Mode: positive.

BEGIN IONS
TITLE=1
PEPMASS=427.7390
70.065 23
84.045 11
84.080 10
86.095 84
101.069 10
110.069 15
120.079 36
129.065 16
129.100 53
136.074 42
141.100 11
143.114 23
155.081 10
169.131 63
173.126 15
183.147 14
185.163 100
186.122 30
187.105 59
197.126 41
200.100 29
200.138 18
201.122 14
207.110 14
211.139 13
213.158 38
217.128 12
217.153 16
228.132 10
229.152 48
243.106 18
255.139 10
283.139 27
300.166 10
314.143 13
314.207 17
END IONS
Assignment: Fragments with one fitting formula: 101.069 C4H9N2O+, 86.095 C5H12N+, 84.080 C5H10N+, 84.045 C4H6NO+, 70.065 C4H8N+. Often a marker: 86.095 (leucine or isoleucine immonium), 70.065 (proline immonium); isomers are possible. No confident formula. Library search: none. tR 3.2 min.

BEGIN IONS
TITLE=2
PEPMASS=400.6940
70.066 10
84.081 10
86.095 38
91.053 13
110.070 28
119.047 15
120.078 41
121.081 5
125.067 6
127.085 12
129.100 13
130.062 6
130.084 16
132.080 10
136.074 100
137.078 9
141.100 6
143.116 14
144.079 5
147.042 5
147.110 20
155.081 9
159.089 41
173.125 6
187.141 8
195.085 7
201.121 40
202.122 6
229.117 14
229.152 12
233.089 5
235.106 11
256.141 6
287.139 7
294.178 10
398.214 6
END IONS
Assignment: Fragments with one fitting formula: 147.110 C6H15N2O2+, 144.079 C10H10N+, 132.080 C9H10N+, 91.053 C7H7+, 86.095 C5H12N+, 84.081 C5H10N+. Often a marker: 86.095 (leucine or isoleucine immonium); isomers are possible. No confident formula. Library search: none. tR 3.2 min.

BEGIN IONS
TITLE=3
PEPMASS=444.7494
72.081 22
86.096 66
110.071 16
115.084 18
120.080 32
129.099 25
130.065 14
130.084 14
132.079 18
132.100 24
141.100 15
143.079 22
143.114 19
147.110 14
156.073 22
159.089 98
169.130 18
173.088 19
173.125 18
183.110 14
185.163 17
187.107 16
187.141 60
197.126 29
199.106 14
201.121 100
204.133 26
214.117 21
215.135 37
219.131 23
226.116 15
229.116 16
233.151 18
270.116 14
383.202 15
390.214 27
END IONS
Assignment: Fragments with one fitting formula: 147.110 C6H15N2O2+, 130.065 C9H8N+, 115.084 C5H11N2O+, 86.096 C5H12N+, 72.081 C4H10N+. Often a marker: 86.096 (leucine or isoleucine immonium); isomers are possible. No confident formula. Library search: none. tR 3.2 min.

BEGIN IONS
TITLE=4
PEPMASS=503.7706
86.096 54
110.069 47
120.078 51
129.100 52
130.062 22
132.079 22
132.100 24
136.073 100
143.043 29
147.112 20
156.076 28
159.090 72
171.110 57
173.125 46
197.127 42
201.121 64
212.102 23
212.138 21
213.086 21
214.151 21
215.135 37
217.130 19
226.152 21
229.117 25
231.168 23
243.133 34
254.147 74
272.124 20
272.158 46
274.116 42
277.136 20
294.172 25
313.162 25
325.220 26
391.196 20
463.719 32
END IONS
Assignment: Fragments with one fitting formula: 143.043 C5H7N2O3+, 86.096 C5H12N+. Often a marker: 86.096 (leucine or isoleucine immonium); isomers are possible. No confident formula. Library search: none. tR 3.2 min.

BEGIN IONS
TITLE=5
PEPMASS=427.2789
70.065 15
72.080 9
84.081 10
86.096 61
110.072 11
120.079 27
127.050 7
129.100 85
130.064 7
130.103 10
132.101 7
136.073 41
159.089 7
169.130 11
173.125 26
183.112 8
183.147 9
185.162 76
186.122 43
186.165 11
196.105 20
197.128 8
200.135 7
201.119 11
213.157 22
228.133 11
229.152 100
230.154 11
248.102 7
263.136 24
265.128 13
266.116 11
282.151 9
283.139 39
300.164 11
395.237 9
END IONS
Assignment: Fragments with one fitting formula: 130.064 C9H8N+, 86.096 C5H12N+, 84.081 C5H10N+, 72.080 C4H10N+, 70.065 C4H8N+. Often a marker: 86.096 (leucine or isoleucine immonium); isomers are possible. No confident formula. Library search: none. tR 3.2 min.

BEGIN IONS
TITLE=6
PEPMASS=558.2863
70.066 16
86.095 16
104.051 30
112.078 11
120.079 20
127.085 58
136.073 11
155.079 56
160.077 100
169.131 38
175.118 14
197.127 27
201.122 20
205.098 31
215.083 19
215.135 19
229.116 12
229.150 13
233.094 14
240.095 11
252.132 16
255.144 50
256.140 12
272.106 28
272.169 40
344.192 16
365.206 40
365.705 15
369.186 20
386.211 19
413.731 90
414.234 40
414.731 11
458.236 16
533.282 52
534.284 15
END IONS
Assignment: Best ion formula, uncertain: C22H49KNO12+. This ion alone may not settle the call. tR 3.2 min.

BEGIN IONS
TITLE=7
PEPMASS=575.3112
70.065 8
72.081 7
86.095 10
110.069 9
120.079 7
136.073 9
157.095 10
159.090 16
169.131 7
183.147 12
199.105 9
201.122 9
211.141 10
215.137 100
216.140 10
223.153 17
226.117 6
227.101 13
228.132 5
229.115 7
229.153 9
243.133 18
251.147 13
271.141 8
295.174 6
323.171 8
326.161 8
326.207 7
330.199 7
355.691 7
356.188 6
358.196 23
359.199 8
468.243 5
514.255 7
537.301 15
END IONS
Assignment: Fragments with one fitting formula: 86.095 C5H12N+, 72.081 C4H10N+, 70.065 C4H8N+. No confident formula. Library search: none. tR 3.2 min.

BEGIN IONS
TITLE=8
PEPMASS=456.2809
70.065 15 C4H8N+
84.080 5 C5H10N+
86.095 29 C5H12N+
110.070 20 C5H8N3+
120.079 27
129.099 7
130.063 6 C9H8N+
136.074 19
141.100 19 C7H13N2O+
143.116 5 C7H15N2O+
147.112 7 C6H15N2O2+
155.081 5 C7H11N2O2+
155.116 21 C8H15N2O+
156.075 11 C6H10N3O2+
159.090 11 C10H11N2+
169.132 5 C9H17N2O+
173.126 6 C8H17N2O2+
183.110 17
183.147 5 C10H19N2O+
185.161 6
186.123 7 C8H16N3O2+
200.137 64 C9H18N3O2+
201.122 6 C9H17N2O3+
201.140 9
212.100 7 C9H14N3O3+
214.115 7 C9H16N3O3+
217.136 6
228.131 8 C10H18N3O3+
229.116 5 C10H17N2O4+
229.153 100 C11H21N2O3+
230.155 16
234.144 7
235.113 7
237.121 6 C12H17N2O3+
249.095 5 C11H13N4O3+
418.228 5
END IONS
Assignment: Ion C21H38N5O6+, likely [M+H]+ of C21H37N5O6; structure open. tR 3.3 min.

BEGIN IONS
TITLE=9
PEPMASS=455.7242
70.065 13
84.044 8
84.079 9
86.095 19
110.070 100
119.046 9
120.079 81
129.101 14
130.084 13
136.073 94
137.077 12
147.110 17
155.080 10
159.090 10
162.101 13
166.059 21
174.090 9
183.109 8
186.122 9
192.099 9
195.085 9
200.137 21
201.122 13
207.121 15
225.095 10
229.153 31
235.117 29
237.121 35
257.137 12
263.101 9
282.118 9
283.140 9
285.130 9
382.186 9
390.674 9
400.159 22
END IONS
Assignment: Fragments with one fitting formula: 147.110 C6H15N2O2+, 86.095 C5H12N+, 84.079 C5H10N+, 84.044 C4H6NO+, 70.065 C4H8N+. Often a marker: 86.095 (leucine or isoleucine immonium); isomers are possible. No confident formula. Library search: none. tR 3.3 min.

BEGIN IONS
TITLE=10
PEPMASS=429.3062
72.080 24 C4H10N+
86.096 50 C5H12N+
110.069 8 C5H8N3+
115.087 4 C5H11N2O+
120.078 17
129.064 5 C5H9N2O2+
129.100 33 C6H13N2O+
130.062 5
132.079 6 C9H10N+
136.074 23
143.115 11 C7H15N2O+
144.077 5
155.081 4 C7H11N2O2+
156.075 7 C6H10N3O2+
157.096 13 C7H13N2O2+
159.089 41 C10H11N2+
171.147 24 C9H19N2O+
173.125 12
183.110 4 C9H15N2O2+
185.163 100 C10H21N2O+
186.166 15
187.108 5
197.128 5 C10H17N2O2+
199.142 10 C10H19N2O2+
201.120 11 C9H17N2O3+
212.101 5 C9H14N3O3+
213.158 54 C11H21N2O2+
214.162 9
217.151 30 C10H21N2O3+
218.093 5 C16H12N+
229.153 11 C11H21N2O3+
245.090 19
253.166 7
255.144 5
368.230 6
398.252 4
END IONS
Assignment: Ion C21H41N4O5+, likely [M+H]+ of C21H40N4O5; structure open. tR 3.3 min.

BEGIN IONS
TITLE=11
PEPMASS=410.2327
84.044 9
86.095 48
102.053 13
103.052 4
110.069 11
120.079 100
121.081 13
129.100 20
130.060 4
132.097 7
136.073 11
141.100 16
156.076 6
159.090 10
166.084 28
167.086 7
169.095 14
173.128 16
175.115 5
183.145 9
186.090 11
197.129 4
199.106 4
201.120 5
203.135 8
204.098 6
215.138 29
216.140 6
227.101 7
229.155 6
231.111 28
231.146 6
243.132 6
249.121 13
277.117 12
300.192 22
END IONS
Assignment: Fragments with one fitting formula: 102.053 C4H8NO2+, 86.095 C5H12N+, 84.044 C4H6NO+. Often a marker: 86.095 (leucine or isoleucine immonium); isomers are possible. No confident formula. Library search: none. tR 3.3 min.

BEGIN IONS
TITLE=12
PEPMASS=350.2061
84.079 3
86.096 9 C5H12N+
103.055 3
110.070 12 C5H8N3+
120.079 100
121.083 6
129.098 3
130.084 3
144.077 3
146.057 6
147.111 4
159.089 4 C10H11N2+
167.091 2
188.068 27 C11H10NO2+
189.073 2
191.116 9 C11H15N2O+
195.086 3
205.093 2
324.148 3
END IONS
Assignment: [M+H]+ of C18H27N3O4; a weak lead is Ala-Phe-Leu, CC(C)CC(NC(=O)C(Cc1ccccc1)NC(=O)C(C)N)C(=O)O or something close to it. tR 3.3 min.
Candidates for C18H27N3O4 [M+H]+, with the chance of each: Ala-Phe-Leu, CC(C)CC(NC(=O)C(Cc1ccccc1)NC(=O)C(C)N)C(=O)O, p=0.06; Ala-Phe-Ile, CCC(C)C(NC(=O)C(Cc1ccccc1)NC(=O)C(C)N)C(=O)O, p=0.04; none of these, p=0.90

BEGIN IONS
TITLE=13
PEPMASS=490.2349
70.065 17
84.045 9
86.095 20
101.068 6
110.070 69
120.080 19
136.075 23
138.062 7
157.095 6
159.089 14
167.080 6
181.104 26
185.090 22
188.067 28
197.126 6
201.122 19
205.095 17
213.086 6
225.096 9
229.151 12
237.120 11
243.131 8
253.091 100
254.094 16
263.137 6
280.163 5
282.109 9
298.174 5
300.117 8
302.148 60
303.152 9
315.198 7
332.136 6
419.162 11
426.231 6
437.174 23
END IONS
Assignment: Fragments with one fitting formula: 86.095 C5H12N+, 70.065 C4H8N+. Often a marker: 86.095 (leucine or isoleucine immonium), 70.065 (proline immonium); isomers are possible. No confident formula. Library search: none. tR 3.3 min.

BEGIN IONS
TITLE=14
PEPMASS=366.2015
60.045 3
70.064 2
86.096 36 C5H12N+
87.053 3
87.098 2
103.053 3
110.068 6
120.079 54
121.082 6
128.105 11 C7H14NO+
129.101 3
130.063 4 C9H8N+
130.084 3
136.074 2
147.112 3
149.057 3
156.103 2
159.090 3
166.084 11 C9H12NO2+
167.087 2
170.060 2
173.126 100 C8H17N2O2+
174.130 9
180.099 3
201.122 7 C9H17N2O3+
207.108 3
220.075 2
244.164 7
279.165 3
END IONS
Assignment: [M+H]+ of C18H27N3O5; a weak lead is Ser-Leu-Phe, CC(C)CC(NC(=O)C(N)CO)C(=O)NC(Cc1ccccc1)C(=O)O or something close to it. Likely class: Polypeptides. tR 3.3 min.
Candidates for C18H27N3O5 [M+H]+, with the chance of each: Ser-Leu-Phe, CC(C)CC(NC(=O)C(N)CO)C(=O)NC(Cc1ccccc1)C(=O)O, p=0.26; Ser-Ile-Phe, CCC(C)C(NC(=O)C(N)CO)C(=O)NC(Cc1ccccc1)C(=O)O, p=0.07; none of these, p=0.67

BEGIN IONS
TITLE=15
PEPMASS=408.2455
70.066 11 C4H8N+
84.044 16 C4H6NO+
84.081 12 C5H10N+
86.095 72 C5H12N+
91.051 7
102.053 30 C4H8NO2+
110.071 17 C5H8N3+
120.080 69
129.100 38 C6H13N2O+
130.084 17 C6H12NO2+
136.074 100
137.076 9
147.110 47
155.078 21
157.131 17 C8H17N2O+
159.088 8
173.087 15
175.118 8
177.100 14 C10H13N2O+
187.145 6 C14H19+
197.127 10 C10H17N2O2+
199.180 7
201.121 10 C9H17N2O3+
215.137 44 C10H19N2O3+
216.137 8 C14H18NO+
217.118 12 C9H17N2O4+
235.112 9
242.185 8
243.132 37 C11H19N2O4+
249.161 16 C19H21+
255.143 7
260.196 27
261.196 10 C16H25N2O+
314.169 10 C14H24N3O5+ (loss of C7H10)
373.276 8
388.179 7
END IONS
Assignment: [M+H]+ of C21H33N3O5; a weak lead is Neurotensin 11-13, CCC(C)C(NC(=O)C(N)Cc1ccc(O)cc1)C(=O)NC(CC(C)C)C(=O)O or something close to it. A better scan would help confirm this. tR 3.4 min.
Candidates for C21H33N3O5 [M+H]+, with the chance of each: Tyr-Leu-Leu, CC(C)CC(NC(=O)C(CC(C)C)NC(=O)C(N)Cc1ccc(O)cc1)C(=O)O, p=0.13; Neurotensin 11-13, CCC(C)C(NC(=O)C(N)Cc1ccc(O)cc1)C(=O)NC(CC(C)C)C(=O)O, p=0.04; Tyr-Leu-Ile, CCC(C)C(NC(=O)C(CC(C)C)NC(=O)C(N)Cc1ccc(O)cc1)C(=O)O, p=0.03; none of these, p=0.80

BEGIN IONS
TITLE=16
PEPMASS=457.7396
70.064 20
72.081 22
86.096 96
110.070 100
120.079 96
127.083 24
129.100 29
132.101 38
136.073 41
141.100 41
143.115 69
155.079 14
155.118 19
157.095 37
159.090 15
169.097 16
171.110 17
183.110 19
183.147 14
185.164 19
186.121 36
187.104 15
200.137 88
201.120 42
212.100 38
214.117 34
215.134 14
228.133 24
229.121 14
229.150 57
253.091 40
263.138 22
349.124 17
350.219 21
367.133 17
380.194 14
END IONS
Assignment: Fragments with one fitting formula: 132.101 C6H14NO2+, 86.096 C5H12N+, 72.081 C4H10N+, 70.064 C4H8N+. Often a marker: 86.096 (leucine or isoleucine immonium), 70.064 (proline immonium); isomers are possible. No confident formula. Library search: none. tR 3.4 min.

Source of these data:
Sample origin: Mus musculus
Acquired on: impact
Method: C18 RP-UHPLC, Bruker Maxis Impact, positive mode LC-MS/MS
Tags: GNPS, Metabolomics, mus musculus
